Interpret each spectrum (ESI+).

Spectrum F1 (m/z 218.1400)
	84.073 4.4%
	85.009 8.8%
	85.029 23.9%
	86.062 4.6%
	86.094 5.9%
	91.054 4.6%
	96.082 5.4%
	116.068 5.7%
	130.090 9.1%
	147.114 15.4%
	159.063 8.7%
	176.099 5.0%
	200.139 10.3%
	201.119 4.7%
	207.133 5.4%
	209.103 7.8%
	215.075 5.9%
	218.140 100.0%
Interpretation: Tentative composition C10H20NO4+. Observed at 60 s.

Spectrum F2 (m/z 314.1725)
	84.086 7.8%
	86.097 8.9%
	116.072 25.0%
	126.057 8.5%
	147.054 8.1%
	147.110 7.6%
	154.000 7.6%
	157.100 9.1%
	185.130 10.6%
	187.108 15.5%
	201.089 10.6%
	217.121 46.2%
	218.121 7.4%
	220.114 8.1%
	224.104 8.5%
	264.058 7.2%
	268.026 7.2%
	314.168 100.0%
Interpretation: Likely formula C14H23N3O5 ([M+H]+, ion C14H24N3O5+). This scan alone may not settle the call. (p = 0.75). Observed at 60 s.
Candidates for C14H23N3O5 [M+H]+, with the chance of each: Pro-Pro-Thr, CC(O)C(NC(=O)C1CCCN1C(=O)C1CCCN1)C(=O)O, p=47% | other, p=53%
Assigned peaks: m/z 314.168 C14H24N3O5+ precursor | m/z 224.104 C10H14N3O3+ | m/z 187.108 C8H15N2O3+ | m/z 185.130 C9H17N2O2+ | m/z 157.100 C12H13+ | m/z 147.054 C8H7N2O+ | m/z 116.072 C5H10NO2+ | m/z 86.097 C5H12N+

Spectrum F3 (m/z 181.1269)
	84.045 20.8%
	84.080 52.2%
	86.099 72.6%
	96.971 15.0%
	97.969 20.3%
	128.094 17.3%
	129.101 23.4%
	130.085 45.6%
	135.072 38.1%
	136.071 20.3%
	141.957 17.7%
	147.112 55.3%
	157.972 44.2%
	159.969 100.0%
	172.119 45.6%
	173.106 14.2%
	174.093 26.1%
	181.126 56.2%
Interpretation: Unassigned. Observed at 65 s.

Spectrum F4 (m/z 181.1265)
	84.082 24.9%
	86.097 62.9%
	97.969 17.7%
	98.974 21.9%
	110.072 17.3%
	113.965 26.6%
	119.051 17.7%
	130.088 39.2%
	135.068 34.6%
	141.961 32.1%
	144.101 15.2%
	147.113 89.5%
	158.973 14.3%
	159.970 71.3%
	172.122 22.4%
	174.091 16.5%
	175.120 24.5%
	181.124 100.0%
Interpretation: Not annotated. Observed at 63 s.

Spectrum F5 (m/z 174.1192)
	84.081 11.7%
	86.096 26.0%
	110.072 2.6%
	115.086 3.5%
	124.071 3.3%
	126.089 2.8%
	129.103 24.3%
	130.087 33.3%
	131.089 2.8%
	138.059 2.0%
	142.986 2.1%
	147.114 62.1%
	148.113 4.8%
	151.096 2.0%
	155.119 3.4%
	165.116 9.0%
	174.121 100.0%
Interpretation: Unknown. Observed at 66 s.

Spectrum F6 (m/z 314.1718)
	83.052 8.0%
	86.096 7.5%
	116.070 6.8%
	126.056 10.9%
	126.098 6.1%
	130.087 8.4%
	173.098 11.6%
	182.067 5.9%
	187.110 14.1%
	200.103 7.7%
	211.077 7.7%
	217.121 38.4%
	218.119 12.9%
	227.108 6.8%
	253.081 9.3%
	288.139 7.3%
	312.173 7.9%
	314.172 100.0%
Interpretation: [M+H]+ of C14H23N3O5; a weak lead is Pro-Pro-Thr, CC(O)C(NC(=O)C1CCCN1C(=O)C1CCCN1)C(=O)O or something close to it. Class: Polypeptides. This scan alone may not settle the call. (p = 0.56). Observed at 61 s.
Candidates for C14H23N3O5 [M+H]+, with the chance of each: Pro-Pro-Thr, CC(O)C(NC(=O)C1CCCN1C(=O)C1CCCN1)C(=O)O, p=56% | other, p=44%
Assigned peaks: m/z 314.172 C14H24N3O5+ precursor | m/z 218.119 C13H16NO2+ | m/z 200.103 C8H14N3O3+ | m/z 130.087 C6H12NO2+ | m/z 126.056 C6H8NO2+ | m/z 116.070 C5H10NO2+ | m/z 86.096 C5H12N+

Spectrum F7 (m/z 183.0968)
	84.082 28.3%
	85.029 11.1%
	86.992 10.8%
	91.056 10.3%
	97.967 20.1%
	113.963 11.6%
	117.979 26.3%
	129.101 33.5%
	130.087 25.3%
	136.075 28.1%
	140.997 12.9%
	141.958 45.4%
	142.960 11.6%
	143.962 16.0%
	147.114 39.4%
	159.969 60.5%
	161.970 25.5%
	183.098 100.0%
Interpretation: Small ions: 84.082 C5H10N+. Possible markers: 84.082 (lysine or pipecolate immonium). Observed at 61 s.

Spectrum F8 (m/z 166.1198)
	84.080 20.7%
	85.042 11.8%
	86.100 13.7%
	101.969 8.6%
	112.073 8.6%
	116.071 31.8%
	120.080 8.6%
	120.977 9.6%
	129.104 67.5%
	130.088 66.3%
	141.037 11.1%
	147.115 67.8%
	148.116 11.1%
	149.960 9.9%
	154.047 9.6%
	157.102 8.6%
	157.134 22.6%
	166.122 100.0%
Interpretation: Small ions: 84.080 C5H10N+. Possible markers: 84.080 (lysine or pipecolate immonium). Observed at 59 s.

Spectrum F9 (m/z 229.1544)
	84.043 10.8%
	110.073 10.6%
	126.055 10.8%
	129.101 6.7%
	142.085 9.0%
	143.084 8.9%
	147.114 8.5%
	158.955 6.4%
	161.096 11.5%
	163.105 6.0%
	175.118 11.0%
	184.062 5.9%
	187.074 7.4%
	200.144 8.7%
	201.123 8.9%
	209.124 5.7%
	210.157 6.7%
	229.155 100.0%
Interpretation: Tentative composition C11H21N2O3+. This scan alone may not settle the call. Observed at 63 s.

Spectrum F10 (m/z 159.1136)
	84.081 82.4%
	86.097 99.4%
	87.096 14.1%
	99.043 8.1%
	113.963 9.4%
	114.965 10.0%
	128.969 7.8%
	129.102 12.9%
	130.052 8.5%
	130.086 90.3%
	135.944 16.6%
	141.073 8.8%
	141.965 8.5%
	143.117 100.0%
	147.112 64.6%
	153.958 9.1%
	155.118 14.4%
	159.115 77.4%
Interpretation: Precursor loses CH2O to 129.102, C2H5NO2 to 84.081. Tentative formulas, best first: C7H15N2O2+ (score 0.74, explains 65%). The first would be C7H14N2O2 as [M+H]+. If C7H15N2O2+: fragments: 130.086 C6H12NO2+, 129.102 C6H13N2O+, 99.043 C5H7O2+, 86.097 C5H12N+, 84.081 C5H10N+. Observed at 63 s.

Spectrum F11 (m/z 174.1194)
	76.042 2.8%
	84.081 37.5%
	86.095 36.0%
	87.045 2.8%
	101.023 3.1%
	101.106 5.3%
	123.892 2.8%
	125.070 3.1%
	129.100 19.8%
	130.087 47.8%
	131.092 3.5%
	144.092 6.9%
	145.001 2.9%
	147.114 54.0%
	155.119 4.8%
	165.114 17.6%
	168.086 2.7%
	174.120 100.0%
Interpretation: Unassigned. Observed at 65 s.

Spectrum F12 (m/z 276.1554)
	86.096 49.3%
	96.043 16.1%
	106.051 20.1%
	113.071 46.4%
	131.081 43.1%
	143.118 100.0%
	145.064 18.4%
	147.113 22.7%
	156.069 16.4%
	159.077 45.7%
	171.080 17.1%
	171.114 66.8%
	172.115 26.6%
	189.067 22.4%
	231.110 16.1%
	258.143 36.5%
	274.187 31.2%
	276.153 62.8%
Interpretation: Tentative composition C11H22N3O5+. (p = 0.60). Observed at 64 s.
Candidates for C11H21N3O5 [M+H]+, with the chance of each: Gly-Ile-Ser, CCC(C)C(NC(=O)CN)C(=O)NC(CO)C(=O)O, p=10% | Gly-Leu-Ser, CC(C)CC(NC(=O)CN)C(=O)NC(CO)C(=O)O, p=8% | Val-Ala-Ser, CC(NC(=O)C(N)C(C)C)C(=O)NC(CO)C(=O)O, p=3% | Ser-Gly-Leu, CC(C)CC(NC(=O)CNC(=O)C(N)CO)C(=O)O, p=3% | other, p=76%
Assigned peaks: m/z 276.153 C11H22N3O5+ precursor | m/z 258.143 C11H20N3O4+ | m/z 171.114 C8H15N2O2+ | m/z 159.077 C6H11N2O3+ | m/z 147.113 C6H15N2O2+ | m/z 145.064 C10H9O+ | m/z 143.118 C7H15N2O+ | m/z 131.081 C5H11N2O2+ | m/z 113.071 C5H9N2O+ | m/z 106.051 C3H8NO3+ | m/z 96.043 C5H6NO+ | m/z 86.096 C5H12N+

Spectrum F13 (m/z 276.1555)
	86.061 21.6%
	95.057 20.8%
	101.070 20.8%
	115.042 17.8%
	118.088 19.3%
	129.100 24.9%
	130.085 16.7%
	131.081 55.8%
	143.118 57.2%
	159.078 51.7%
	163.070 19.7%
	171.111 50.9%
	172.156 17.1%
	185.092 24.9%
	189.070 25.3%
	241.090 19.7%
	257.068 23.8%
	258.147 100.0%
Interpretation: Precursor loses H2O to 258.147, C3H9NO2 to 185.092. Tentative formulas, best first: C11H22N3O5+ (score 0.83, explains 66%). The first would be C11H21N3O5 as [M+H]+. If C11H22N3O5+: fragments: 258.147 C11H20N3O4+, 185.092 C8H13N2O3+, 171.111 C8H15N2O2+, 163.070 C5H11N2O4+, 143.118 C7H15N2O+, 131.081 C5H11N2O2+, 130.085 C6H12NO2+, 101.070 C4H9N2O+, 86.061 C4H8NO+. Observed at 63 s.

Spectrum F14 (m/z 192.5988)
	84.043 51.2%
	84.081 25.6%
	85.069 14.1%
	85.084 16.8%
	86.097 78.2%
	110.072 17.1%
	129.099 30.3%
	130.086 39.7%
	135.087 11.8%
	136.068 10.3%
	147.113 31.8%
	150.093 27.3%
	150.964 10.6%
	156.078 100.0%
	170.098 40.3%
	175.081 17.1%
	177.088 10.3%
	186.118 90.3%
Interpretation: No annotation. Observed at 65 s.

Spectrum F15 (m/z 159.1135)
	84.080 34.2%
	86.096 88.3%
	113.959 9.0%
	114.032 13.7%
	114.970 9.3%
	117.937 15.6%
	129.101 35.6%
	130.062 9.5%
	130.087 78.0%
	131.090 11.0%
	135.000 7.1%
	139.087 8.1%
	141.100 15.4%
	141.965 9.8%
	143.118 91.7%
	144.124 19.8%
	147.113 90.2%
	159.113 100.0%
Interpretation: Likely formula C7H14N2O2 ([M+H]+, ion C7H15N2O2+). (p = 0.83). Observed at 64 s.
Candidates for C7H14N2O2 [M+H]+, with the chance of each: NCCCCCNC(=O)C=O (in silico), p=16% | CC(=O)C(=O)NCCCCN (in silico), p=4% | other, p=80%
Assigned peaks: m/z 159.113 C7H15N2O2+ precursor | m/z 130.087 C6H12NO2+ | m/z 129.101 C6H13N2O+ | m/z 86.096 C5H12N+ | m/z 84.080 C5H10N+

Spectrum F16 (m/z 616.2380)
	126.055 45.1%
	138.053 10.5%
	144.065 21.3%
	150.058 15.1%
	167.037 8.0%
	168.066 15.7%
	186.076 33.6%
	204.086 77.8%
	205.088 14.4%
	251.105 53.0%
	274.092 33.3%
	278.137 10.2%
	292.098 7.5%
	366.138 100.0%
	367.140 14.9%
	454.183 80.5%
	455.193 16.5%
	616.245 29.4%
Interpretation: Precursor loses C6H10O5 to 454.183. Tentative formulas, best first: C31H38NO12+ (score 0.39, explains 93%); C28H42NO12S+ (score 0.12, explains 100%). Observed at 60 s.

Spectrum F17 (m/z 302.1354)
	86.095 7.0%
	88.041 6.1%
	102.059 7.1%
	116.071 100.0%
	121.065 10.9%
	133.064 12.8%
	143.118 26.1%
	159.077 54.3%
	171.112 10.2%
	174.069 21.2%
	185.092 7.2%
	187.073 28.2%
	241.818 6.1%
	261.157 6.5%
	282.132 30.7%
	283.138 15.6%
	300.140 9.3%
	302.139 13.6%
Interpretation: Small ions: 116.071 C5H10NO2+, 86.095 C5H12N+. Observed at 62 s.

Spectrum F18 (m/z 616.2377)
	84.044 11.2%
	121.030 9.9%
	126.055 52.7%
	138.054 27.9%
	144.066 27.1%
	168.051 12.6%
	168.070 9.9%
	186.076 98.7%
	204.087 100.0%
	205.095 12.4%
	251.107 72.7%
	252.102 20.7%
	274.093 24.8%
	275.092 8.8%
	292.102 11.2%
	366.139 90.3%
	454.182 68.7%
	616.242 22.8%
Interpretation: Precursor loses C6H10O5 to 454.182. Tentative formulas, best first: C31H38NO12+ (score 0.33, explains 94%); C28H42NO12S+ (score 0.12, explains 100%). Observed at 62 s.

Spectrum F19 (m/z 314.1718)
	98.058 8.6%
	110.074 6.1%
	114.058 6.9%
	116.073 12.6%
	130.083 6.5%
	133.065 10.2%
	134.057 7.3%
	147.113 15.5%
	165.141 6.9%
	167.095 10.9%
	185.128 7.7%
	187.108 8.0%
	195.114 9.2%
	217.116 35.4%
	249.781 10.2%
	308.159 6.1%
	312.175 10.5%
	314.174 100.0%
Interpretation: Tentative composition C14H24N3O5+. This scan alone may not settle the call. Observed at 63 s.

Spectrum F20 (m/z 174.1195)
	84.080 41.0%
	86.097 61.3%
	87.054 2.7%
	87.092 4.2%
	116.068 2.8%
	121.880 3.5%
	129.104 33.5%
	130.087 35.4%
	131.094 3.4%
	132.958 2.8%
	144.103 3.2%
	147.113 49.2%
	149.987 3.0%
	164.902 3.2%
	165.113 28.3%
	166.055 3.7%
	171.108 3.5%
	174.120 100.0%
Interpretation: Unknown. Observed at 63 s.

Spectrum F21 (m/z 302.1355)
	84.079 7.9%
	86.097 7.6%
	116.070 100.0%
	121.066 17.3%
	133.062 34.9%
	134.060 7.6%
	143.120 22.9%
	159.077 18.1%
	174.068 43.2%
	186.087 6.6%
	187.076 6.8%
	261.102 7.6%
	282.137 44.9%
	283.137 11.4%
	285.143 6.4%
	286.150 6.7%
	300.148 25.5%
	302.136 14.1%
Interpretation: Small ions: 116.070 C5H10NO2+, 86.097 C5H12N+, 84.079 C5H10N+. Observed at 59 s.

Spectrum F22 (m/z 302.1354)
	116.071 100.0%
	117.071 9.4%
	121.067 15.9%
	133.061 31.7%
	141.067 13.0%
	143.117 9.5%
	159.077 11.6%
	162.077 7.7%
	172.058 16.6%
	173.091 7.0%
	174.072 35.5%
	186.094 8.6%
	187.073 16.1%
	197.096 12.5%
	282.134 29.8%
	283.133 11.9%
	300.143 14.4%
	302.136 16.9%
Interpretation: Small ions: 116.071 C5H10NO2+. Observed at 61 s.

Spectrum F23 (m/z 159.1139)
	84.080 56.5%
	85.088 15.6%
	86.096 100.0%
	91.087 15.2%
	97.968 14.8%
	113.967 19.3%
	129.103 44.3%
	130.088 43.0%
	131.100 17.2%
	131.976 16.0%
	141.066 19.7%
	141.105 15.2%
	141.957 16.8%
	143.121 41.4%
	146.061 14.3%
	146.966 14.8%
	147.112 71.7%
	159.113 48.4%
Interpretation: Likely formula C7H14N2O2 ([M+H]+, ion C7H15N2O2+). This scan alone may not settle the call. (p = 0.73). Observed at 61 s.
Assigned peaks: m/z 159.113 C7H15N2O2+ precursor | m/z 130.088 C6H12NO2+ | m/z 129.103 C6H13N2O+ | m/z 91.087 C3H11N2O+ | m/z 86.096 C5H12N+ | m/z 84.080 C5H10N+

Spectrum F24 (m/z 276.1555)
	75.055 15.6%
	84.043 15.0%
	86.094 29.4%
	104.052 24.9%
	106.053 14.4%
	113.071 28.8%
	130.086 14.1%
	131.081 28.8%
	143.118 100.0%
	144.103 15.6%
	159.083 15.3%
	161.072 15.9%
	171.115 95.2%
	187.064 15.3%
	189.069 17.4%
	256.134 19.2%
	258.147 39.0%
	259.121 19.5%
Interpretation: Likely formula C11H21N3O5 ([M+H]+, ion C11H22N3O5+). This scan alone may not settle the call. (p = 0.91). Observed at 65 s.
Assigned peaks: m/z 258.147 C11H20N3O4+ | m/z 161.072 C9H9N2O+ | m/z 144.103 C7H14NO2+ | m/z 143.118 C7H15N2O+ | m/z 131.081 C5H11N2O2+ | m/z 130.086 C6H12NO2+ | m/z 113.071 C5H9N2O+ | m/z 84.043 C4H6NO+ | m/z 75.055 C2H7N2O+

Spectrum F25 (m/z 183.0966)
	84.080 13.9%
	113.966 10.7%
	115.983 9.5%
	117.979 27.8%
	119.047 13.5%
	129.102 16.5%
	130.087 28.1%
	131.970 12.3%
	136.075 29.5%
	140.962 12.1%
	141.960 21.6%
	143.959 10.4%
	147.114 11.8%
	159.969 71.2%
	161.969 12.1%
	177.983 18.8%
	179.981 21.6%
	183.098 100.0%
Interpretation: No annotation. Observed at 62 s.

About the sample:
Species: Mus musculus
MS platform: maXis
Genotype: Cd8a knockout
Treatment: high-fat diet
Time: 11 months
Method: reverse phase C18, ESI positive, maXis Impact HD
Material: feces
Antibiotics: ampicillin, vancomycin, neomycin, metronidazole
Health: NASH, obesity, HCC,CD8KO, ABX
Extract: ethanol-water (9:1)
Strain: C57Bl/6
Dataset: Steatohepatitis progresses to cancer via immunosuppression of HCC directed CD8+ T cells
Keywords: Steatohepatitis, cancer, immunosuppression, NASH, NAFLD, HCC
